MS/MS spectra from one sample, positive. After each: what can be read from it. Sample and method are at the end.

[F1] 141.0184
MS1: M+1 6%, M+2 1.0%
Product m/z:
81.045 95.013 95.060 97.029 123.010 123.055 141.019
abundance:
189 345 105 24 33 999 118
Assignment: The ion is C6H5O4+. Possibly formed in the source. Some main peaks are unassigned, so the spectrum may be mixed. RT = 0.9 min CE 32.

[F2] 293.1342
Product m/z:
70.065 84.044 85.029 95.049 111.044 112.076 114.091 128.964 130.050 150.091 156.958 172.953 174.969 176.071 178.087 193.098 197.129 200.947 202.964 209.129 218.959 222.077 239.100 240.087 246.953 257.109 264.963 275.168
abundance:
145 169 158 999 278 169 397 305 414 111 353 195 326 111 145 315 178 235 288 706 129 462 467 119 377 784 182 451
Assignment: Best ion formula, uncertain: C11H21N2O7+. This ion alone may not settle the call. (p = 0.79) The spectrum may be mixed. RT = 0.8 min CE 32.
Fragment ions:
- 70.065 = C4H8N+
- 84.044 = C4H6NO+
- 85.029 = C4H5O2+
- 95.049 = C6H7O+ loss of C5H14N2O6
- 111.044 = C6H7O2+ loss of C5H14N2O5
- 112.076 = C6H10NO+ loss of C5H11NO6
- 114.091 = C6H12NO+ loss of C5H9NO6
- 130.050 = C5H8NO3+ loss of C6H13NO4
- 150.091 = C9H12NO+ loss of C2H9NO6
- 176.071 = C10H10NO2+ loss of CH11NO5
- 178.087 = C10H12NO2+ loss of CH9NO5
- 193.098 = C10H13N2O2+ loss of CH8O5
- 197.129 = C10H17N2O2+ loss of CH4O5
- 222.077 = C11H12NO4+ loss of H9NO3
- 240.087 = C11H14NO5+ loss of 2 H2O + NH3

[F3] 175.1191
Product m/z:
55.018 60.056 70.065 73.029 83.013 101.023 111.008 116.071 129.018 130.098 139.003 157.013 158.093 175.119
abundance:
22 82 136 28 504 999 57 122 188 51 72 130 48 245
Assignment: The ion is C6H15N4O2+. Possibly formed in the source. The spectrum may be mixed. RT = 0.8 min CE 32.

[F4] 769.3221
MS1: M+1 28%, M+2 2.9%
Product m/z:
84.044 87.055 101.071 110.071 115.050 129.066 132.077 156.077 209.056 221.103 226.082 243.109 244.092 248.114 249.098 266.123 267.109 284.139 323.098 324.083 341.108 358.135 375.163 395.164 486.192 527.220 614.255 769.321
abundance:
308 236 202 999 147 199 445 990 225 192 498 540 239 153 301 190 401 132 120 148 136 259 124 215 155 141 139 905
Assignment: Small ions: 156.077 C6H10N3O2+, 129.066 C5H9N2O2+, 115.050 C4H7N2O2+, 110.071 C5H8N3+, 101.071 C4H9N2O+, 87.055 C3H7N2O+, 84.044 C4H6NO+. RT = 0.8 min CE 32.

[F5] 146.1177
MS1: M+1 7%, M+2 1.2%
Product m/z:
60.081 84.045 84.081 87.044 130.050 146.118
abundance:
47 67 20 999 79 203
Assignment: [M]+ of C7H16NO2; best candidate, uncertain: Acetylcholine, CC(=O)OCC[N+](C)(C)C. (p = 0.65). RT = 0.8 min CE 32.
Possible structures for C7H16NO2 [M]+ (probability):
- Acetylcholine, CC(=O)OCC[N+](C)(C)C: 0.65
- other: 0.35
Fragment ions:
- 60.081 = C3H10N+ loss of C4H6O2
- 84.045 = C4H6NO+ loss of C3H10O
- 87.044 = C4H7O2+ loss of C3H9N
- 146.118 = C7H16NO2+ (precursor)

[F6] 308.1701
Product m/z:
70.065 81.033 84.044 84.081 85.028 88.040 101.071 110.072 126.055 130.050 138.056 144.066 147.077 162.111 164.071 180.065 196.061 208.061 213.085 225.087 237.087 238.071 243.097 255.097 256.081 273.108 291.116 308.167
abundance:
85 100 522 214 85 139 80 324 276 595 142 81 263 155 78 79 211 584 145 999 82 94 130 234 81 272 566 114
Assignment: Precursor loses C6H10O4 to 162.111. Small ions: 147.077 C5H11N2O3+, 144.066 C6H10NO3+, 138.056 C7H8NO2+, 130.050 C5H8NO3+, 126.055 C6H8NO2+, 101.071 C4H9N2O+, 88.040 C3H6NO2+, 85.028 C4H5O2+, 84.081 C5H10N+, 84.044 C4H6NO+, 81.033 C5H5O+, 70.065 C4H8N+. RT = 0.7 min CE 32.

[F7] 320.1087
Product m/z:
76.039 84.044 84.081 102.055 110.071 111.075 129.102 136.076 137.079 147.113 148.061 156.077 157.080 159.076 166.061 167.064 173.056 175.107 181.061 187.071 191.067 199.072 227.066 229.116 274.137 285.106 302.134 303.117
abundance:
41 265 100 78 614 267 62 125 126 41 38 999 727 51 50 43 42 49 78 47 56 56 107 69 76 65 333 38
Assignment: [M+H]+ of C11H17N3O8; a weak lead is Glutamyl-aspartyl-glycine, NC(CCC(=O)O)C(=O)NC(CC(=O)O)C(=O)NCC(=O)O or something close to it. (p = 0.51) The spectrum may be mixed. RT = 0.8 min CE 32.
Possible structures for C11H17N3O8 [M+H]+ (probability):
- Glutamyl-aspartyl-glycine, NC(CCC(=O)O)C(=O)NC(CC(=O)O)C(=O)NCC(=O)O: 0.38
- other: 0.62
Fragment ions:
- 76.039 = C2H6NO2+
- 84.044 = C4H6NO+
- 84.081 = C5H10N+
- 102.055 = C4H8NO2+
- 110.071 = C5H8N3+
- 129.102 = C6H13N2O+ loss of C5H5NO7
- 136.076 = C8H10NO+ loss of C3H8N2O7
- 147.113 = C6H15N2O2+ loss of C5H3NO6
- 156.077 = C6H10N3O2+ loss of C5H8O6
- 159.076 = C6H11N2O3+ loss of C5H7NO5
- 166.061 = C7H8N3O2+ loss of C4H10O6
- 173.056 = C6H9N2O4+ loss of C5H9NO4
- 175.107 = C7H15N2O3+ loss of C4H3NO5
- 181.061 = C8H9N2O3+ loss of C3H9NO5
- 187.071 = C7H11N2O4+ loss of C4H7NO4
- 191.067 = C6H11N2O5+ loss of C5H7NO3
- 199.072 = C8H11N2O4+ loss of C3H7NO4
- 227.066 = C9H11N2O5+ loss of C2H7NO3

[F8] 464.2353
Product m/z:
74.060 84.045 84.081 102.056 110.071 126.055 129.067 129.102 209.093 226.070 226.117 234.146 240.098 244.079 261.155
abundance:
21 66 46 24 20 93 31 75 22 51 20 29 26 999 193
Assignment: Precursor loses C8H13NO5 to 261.155. Small ions: 126.055 C6H8NO2+, 84.045 C4H6NO+. RT = 0.8 min CE 32.

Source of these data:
Sample origin: Homo sapiens
Acquired on: Thermo Q Exactive HF-X Orbitrap
Birth outcome: Not-live birth
Material: seminal plasma
Clinical group: low semen quality
Sample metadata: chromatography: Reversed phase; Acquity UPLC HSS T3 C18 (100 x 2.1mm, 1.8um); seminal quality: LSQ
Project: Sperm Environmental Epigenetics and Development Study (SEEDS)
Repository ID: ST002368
